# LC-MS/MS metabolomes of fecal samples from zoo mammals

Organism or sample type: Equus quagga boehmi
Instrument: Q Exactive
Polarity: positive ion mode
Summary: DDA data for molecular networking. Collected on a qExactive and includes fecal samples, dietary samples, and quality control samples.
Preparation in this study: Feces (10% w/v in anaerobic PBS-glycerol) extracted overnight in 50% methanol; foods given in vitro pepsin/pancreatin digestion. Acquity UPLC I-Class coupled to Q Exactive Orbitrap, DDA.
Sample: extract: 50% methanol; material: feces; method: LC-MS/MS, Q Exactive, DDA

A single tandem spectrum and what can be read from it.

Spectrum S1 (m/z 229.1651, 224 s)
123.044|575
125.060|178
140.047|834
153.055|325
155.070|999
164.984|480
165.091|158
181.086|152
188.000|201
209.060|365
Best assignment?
Best ion formula, uncertain: C10H21N4O2+. This spectrum alone may not be enough to confirm it. Some main peaks are unassigned, so the spectrum may be mixed.
